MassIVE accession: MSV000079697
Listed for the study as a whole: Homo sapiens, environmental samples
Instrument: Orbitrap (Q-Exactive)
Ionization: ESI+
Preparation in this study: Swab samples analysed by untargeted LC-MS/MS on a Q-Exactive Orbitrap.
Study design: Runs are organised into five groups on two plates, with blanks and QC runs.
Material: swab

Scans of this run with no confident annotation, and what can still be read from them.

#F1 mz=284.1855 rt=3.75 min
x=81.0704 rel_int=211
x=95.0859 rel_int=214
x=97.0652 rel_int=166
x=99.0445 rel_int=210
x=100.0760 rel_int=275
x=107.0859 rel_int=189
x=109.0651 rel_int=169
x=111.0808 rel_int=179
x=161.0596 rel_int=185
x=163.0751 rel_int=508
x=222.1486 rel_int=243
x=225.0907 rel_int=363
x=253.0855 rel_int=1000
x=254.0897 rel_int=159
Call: Fragments: 222.1486 C13H20NO2+, 111.0808 C7H11O+, 107.0859 C8H11+, 99.0445 C5H7O2+, 95.0859 C7H11+, 81.0704 C6H9+. Composition C15H26NO4+; not identified further. Estimated probability 0.99.

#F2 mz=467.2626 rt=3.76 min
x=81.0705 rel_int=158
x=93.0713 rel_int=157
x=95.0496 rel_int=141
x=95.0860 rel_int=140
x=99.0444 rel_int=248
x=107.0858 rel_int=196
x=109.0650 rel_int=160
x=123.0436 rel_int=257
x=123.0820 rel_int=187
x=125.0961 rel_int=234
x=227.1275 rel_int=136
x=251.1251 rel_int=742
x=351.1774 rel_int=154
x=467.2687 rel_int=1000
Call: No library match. No confident formula. Fragments with one fitting formula: 125.0961 C8H13O+, 109.0650 C7H9O+, 107.0858 C8H11+, 99.0444 C5H7O2+, 81.0705 C6H9+.

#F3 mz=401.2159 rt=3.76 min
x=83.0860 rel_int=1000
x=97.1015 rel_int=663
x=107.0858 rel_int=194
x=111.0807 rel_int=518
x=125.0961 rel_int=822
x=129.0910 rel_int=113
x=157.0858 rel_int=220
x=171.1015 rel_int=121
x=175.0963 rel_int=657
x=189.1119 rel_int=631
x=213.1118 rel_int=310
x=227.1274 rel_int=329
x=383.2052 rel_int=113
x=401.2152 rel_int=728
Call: Peaks explained: 175.0963 C8H15O4+, 125.0961 C8H13O+, 97.1015 C7H13+, 83.0860 C6H11+. Ion formula probably C20H33O8+. Estimated probability 0.70.

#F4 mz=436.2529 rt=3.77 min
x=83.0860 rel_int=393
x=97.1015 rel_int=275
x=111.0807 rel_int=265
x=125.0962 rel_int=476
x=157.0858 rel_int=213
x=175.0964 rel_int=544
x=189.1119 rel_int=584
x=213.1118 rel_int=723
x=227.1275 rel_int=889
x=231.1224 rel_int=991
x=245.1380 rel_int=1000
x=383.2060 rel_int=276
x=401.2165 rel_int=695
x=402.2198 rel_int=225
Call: Fragment formulas: 401.2165 C20H33O8+, 245.1380 C12H21O5+, 231.1224 C11H19O5+, 227.1275 C12H19O4+, 213.1118 C11H17O4+, 189.1119 C9H17O4+. Ion formula probably C20H38NO9+.

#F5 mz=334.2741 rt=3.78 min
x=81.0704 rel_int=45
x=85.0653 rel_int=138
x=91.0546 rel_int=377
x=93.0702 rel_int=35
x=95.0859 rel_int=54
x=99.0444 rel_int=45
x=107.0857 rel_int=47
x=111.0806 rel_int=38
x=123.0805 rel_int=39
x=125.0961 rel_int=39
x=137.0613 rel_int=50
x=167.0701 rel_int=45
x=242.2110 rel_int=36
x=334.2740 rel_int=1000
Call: Peaks explained: 91.0546 C7H7+, 85.0653 C5H9O+. C21H36NO2+; most likely C21H36NO2 as [M]+. No structure assigned. Estimated probability 0.74.

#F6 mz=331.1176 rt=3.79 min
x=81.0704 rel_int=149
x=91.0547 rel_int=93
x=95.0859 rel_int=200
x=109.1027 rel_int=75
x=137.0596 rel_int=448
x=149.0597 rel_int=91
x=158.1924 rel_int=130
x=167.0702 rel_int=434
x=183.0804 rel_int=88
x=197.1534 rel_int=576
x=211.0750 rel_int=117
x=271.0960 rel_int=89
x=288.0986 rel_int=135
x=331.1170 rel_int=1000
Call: Main product ions: 167.0702 C9H11O3+, 137.0596 C8H9O2+, 95.0859 C7H11+, 81.0704 C6H9+. C18H19O6+; most likely C18H18O6 as [M+H]+. No structure assigned. Estimated probability 0.78.

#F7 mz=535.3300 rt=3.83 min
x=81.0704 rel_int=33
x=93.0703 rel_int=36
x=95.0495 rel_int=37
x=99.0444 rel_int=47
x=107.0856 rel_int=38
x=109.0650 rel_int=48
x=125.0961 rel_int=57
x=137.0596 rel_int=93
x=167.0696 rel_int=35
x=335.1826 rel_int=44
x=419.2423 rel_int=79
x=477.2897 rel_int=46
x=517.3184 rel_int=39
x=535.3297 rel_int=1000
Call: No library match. No confident formula. Fragments with one fitting formula: 125.0961 C8H13O+, 109.0650 C7H9O+, 107.0856 C8H11+, 99.0444 C5H7O2+, 95.0495 C6H7O+.

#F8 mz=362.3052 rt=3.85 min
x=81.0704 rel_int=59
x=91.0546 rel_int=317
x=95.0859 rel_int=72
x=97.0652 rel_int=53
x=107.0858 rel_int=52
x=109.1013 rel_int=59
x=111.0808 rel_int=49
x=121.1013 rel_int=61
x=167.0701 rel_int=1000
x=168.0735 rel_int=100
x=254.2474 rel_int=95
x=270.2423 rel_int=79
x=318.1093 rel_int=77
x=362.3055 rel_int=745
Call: Ion formula probably C23H40NO2+. Some main peaks are unassigned, so the spectrum may be mixed.

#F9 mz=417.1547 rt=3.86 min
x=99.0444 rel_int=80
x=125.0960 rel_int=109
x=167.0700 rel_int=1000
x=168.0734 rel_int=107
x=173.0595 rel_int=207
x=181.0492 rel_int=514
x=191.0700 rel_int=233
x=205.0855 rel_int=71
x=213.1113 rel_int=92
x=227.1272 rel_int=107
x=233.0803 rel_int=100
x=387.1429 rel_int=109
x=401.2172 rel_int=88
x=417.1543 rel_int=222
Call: C22H25O8+; most likely C22H24O8 as [M+H]+. No structure assigned. Estimated probability 0.79.
Structure candidates, most likely first: COc1cc(C2OCC3C(c4cc(OC)c5c(c4)OCO5)OCC23)cc(OC)c1O as [M+H]+ 0.07 | COc1cc(C2OCC3C(c4cc(OC)c(O)c(OC)c4)OCC23)cc(C=O)c1O as [M+H]+ 0.04 | Ciwujiatone, COc1cc(C(=O)C2COC(c3cc(OC)c(O)c(OC)c3)C2CO)cc(OC)c1O as [M+H-H2O]+ 0.04 | 1-Acetoxypinoresinol, COc1cc(C2OCC3(OC(C)=O)C(c4ccc(O)c(OC)c4)OCC23)ccc1O as [M+H]+ 0.04 | other 0.81

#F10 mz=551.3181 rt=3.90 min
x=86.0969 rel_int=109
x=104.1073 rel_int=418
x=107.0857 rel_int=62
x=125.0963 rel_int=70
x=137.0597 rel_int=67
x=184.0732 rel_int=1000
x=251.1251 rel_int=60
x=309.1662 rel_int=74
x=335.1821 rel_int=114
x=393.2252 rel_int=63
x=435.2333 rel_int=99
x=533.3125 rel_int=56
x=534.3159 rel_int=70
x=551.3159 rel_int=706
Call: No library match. No confident formula. Fragments with one fitting formula: 125.0963 C8H13O+, 107.0857 C8H11+, 104.1073 C5H14NO+, 86.0969 C5H12N+. Possible markers: 104.1073 (choline).

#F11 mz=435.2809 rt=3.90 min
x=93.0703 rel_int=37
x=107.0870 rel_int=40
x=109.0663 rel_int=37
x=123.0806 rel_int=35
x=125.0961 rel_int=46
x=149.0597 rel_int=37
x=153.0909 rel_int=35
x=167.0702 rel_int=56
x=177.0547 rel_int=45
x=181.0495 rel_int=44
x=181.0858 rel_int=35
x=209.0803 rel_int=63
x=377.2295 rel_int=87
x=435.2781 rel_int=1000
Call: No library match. No confident formula. Fragments with one fitting formula: 125.0961 C8H13O+, 123.0806 C8H11O+, 93.0703 C7H9+.

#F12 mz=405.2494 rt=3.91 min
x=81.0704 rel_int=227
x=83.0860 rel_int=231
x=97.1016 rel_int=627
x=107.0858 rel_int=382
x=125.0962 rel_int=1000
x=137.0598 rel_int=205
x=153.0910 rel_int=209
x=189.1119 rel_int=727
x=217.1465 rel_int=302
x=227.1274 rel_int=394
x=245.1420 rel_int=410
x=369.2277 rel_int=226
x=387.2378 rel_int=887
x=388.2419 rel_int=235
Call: Fragment formulas: 387.2378 C20H35O7+, 189.1119 C9H17O4+, 125.0962 C8H13O+, 97.1016 C7H13+. Ion formula probably C20H37O8+.

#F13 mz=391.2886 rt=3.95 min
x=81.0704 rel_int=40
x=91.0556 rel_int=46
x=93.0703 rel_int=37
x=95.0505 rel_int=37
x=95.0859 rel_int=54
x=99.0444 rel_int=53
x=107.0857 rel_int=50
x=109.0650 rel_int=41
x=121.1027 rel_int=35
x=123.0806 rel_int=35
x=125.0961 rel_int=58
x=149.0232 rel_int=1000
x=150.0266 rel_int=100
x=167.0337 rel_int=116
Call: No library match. No confident formula. Fragments with one fitting formula: 125.0961 C8H13O+, 107.0857 C8H11+, 99.0444 C5H7O2+, 95.0859 C7H11+.

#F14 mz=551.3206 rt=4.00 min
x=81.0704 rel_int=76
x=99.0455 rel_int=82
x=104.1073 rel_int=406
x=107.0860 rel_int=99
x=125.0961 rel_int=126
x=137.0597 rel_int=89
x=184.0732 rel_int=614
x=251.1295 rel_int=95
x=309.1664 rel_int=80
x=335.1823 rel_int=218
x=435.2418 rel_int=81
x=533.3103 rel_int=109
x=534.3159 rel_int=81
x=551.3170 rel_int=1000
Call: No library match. No confident formula. Precursor loses H2O to 533.3103. Fragments with one fitting formula: 125.0961 C8H13O+, 107.0860 C8H11+, 104.1073 C5H14NO+, 81.0704 C6H9+. Possible markers: 104.1073 (choline).

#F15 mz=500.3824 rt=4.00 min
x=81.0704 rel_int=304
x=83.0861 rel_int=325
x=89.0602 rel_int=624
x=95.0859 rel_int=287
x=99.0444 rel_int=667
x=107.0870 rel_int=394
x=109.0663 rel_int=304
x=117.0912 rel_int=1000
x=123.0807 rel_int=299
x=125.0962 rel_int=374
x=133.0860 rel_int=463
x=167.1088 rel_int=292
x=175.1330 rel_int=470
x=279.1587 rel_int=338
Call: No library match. No confident formula. Fragments with one fitting formula: 133.0860 C6H13O3+, 125.0962 C8H13O+, 117.0912 C6H13O2+, 99.0444 C5H7O2+, 89.0602 C4H9O2+. Possible markers: 133.0860 (polyethylene glycol unit), 89.0602 (polyethylene glycol unit).

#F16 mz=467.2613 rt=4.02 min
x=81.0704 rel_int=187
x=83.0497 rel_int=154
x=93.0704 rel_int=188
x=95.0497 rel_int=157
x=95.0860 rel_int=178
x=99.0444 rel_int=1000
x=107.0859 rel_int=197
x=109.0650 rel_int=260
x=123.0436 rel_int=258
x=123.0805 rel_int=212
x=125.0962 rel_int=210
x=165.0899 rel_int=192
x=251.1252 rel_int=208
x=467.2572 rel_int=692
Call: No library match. Candidate ion formulas, none certain: C23H40NaO8+, score 0.20. Fragments with one fitting formula: 125.0962 C8H13O+, 123.0805 C8H11O+, 109.0650 C7H9O+, 107.0859 C8H11+, 99.0444 C5H7O2+.

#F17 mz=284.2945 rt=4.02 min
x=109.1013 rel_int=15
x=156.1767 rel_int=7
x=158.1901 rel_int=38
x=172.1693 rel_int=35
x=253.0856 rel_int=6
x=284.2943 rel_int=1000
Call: Fragments: 172.1693 C10H22NO+, 158.1901 C10H24N+. C18H38NO+; most likely C18H37NO as [M+H]+. No structure assigned. Estimated probability 0.83.

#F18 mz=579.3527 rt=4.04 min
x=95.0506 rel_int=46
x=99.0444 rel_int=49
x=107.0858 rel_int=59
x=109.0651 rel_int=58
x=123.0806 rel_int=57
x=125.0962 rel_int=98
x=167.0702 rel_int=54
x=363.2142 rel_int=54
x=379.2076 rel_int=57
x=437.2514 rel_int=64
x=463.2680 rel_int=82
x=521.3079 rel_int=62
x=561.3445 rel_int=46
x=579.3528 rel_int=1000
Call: Peaks explained: 463.2680 C26H39O7+, 125.0962 C8H13O+, 109.0651 C7H9O+, 107.0858 C8H11+. Ion formula probably C32H51O9+. Estimated probability 0.82.

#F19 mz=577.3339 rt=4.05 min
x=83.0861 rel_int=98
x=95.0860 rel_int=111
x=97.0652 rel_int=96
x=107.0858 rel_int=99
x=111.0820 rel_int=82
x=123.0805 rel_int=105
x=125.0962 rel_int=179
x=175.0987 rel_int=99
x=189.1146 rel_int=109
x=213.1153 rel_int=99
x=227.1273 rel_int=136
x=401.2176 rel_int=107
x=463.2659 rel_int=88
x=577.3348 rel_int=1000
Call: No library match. No confident formula. Fragments with one fitting formula: 125.0962 C8H13O+, 123.0805 C8H11O+, 107.0858 C8H11+, 95.0860 C7H11+, 83.0861 C6H11+.

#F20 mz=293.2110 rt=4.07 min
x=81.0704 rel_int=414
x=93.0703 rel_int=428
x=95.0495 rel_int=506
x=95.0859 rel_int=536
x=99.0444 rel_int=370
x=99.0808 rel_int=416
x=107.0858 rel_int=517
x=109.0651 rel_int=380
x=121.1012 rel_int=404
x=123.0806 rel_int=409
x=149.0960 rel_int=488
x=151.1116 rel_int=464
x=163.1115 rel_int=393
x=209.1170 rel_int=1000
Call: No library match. Candidate ion formulas, none certain: C18H29O3+, score 0.86. If C18H29O3+: assigned ions: 209.1170 C12H17O3+, 95.0859 C7H11+.

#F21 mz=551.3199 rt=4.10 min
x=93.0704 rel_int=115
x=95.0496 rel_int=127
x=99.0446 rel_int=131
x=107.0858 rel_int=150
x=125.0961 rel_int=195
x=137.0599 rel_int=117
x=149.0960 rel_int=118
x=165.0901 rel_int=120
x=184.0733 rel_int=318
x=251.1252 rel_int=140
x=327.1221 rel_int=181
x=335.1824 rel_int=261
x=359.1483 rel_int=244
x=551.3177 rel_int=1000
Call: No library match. No confident formula. Fragments with one fitting formula: 149.0960 C10H13O+, 125.0961 C8H13O+, 107.0858 C8H11+, 99.0446 C5H7O2+, 95.0496 C6H7O+.

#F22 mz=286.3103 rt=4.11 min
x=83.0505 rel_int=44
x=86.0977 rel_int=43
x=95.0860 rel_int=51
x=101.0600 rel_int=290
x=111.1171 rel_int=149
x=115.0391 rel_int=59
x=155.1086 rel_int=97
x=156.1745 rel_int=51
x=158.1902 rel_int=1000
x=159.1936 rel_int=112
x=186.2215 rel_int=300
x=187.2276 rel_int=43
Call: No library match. Candidate ion formulas, none certain: C18H40NO+, score 0.81. Top candidate: [M+H]+ of C18H39NO. If C18H40NO+: assigned ions: 186.2215 C12H28N+, 158.1902 C10H24N+, 111.1171 C8H15+, 95.0860 C7H11+.

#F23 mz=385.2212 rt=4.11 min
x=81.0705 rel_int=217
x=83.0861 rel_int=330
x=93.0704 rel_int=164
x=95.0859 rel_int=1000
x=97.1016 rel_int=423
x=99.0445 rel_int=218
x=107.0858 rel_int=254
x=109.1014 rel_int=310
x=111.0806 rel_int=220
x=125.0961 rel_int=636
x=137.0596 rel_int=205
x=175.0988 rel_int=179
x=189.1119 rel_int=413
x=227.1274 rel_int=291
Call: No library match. Candidate ion formulas, none certain: C20H33O7+, score 0.77. If C20H33O7+: assigned ions: 189.1119 C9H17O4+, 125.0961 C8H13O+, 97.1016 C7H13+, 95.0859 C7H11+.

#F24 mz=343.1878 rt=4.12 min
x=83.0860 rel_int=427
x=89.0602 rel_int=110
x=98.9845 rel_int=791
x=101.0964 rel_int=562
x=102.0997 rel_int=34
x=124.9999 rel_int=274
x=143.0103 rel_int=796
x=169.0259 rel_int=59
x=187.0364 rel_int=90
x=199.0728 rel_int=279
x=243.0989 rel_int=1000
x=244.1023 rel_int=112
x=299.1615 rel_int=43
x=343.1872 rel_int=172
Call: Fragments: 243.0989 C8H20O6P+, 143.0103 C2H8O5P+, 98.9845 H4O4P+. Tentatively bis(2-butoxyethyl) 2-hydroxyethyl phosphate, CCCCOCCOP(=O)(OCCO)OCCOCCCC (C14H31O7P, [M+H]+). Class: Organic phosphoric acids and derivatives. Estimated probability 0.63.
Structure candidates for C14H31O7P [M+H]+, most likely first: bis(2-butoxyethyl) 2-hydroxyethyl phosphate, CCCCOCCOP(=O)(OCCO)OCCOCCCC 0.63 | CCCCOCCOCCOP(=O)(O)OCCOCCCC (in silico) 0.05 | other 0.32

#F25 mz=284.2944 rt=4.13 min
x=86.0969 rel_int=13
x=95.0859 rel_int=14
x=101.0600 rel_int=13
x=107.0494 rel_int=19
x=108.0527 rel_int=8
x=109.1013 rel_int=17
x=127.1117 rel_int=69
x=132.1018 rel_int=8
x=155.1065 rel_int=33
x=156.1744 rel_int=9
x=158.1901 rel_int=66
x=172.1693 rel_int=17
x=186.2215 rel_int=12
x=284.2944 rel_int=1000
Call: Assigned ions: 172.1693 C10H22NO+, 158.1901 C10H24N+, 127.1117 C8H15O+, 109.1013 C8H13+, 95.0859 C7H11+, 86.0969 C5H12N+. C18H38NO+; most likely C18H38NO as [M]+. No structure assigned. Estimated probability 0.89.
Structure candidates for C18H38NO [M]+, most likely first: CCCCCCCC[N+](C)(C)CCCCCCC(C)=O (in silico) 0.15 | other 0.85

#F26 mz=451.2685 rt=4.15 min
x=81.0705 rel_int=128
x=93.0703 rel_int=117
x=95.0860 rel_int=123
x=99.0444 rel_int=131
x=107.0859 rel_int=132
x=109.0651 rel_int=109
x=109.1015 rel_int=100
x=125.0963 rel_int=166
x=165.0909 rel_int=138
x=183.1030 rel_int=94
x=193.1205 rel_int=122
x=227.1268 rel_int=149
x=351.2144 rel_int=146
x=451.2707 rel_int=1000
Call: Ion formula probably C25H39O7+. This scan alone may not settle the call. Estimated probability 0.90.

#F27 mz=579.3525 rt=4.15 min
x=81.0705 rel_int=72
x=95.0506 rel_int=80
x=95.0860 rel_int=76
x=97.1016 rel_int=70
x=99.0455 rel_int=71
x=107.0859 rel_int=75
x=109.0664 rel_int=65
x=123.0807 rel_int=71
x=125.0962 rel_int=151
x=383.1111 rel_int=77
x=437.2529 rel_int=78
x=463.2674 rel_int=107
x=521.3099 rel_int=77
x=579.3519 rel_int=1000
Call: Fragment formulas: 521.3099 C29H45O8+, 463.2674 C26H39O7+, 437.2529 C24H37O7+, 125.0962 C8H13O+. Ion formula probably C32H51O9+. Estimated probability 0.84.

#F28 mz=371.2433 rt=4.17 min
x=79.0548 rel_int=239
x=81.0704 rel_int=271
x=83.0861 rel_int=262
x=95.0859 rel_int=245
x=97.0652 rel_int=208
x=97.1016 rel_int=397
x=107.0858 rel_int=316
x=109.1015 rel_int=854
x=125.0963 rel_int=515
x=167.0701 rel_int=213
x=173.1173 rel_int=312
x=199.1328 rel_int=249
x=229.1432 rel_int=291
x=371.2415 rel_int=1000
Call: Ion formula probably C20H35O6+. This scan alone may not settle the call. Estimated probability 0.66.

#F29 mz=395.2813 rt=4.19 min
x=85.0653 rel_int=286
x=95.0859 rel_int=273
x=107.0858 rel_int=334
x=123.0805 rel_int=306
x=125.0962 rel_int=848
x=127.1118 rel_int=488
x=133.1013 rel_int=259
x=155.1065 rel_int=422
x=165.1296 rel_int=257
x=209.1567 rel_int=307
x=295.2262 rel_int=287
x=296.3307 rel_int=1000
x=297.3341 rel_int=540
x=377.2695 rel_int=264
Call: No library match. No confident formula. Fragments with one fitting formula: 155.1065 C9H15O2+, 127.1118 C8H15O+, 125.0962 C8H13O+, 123.0805 C8H11O+, 107.0858 C8H11+.
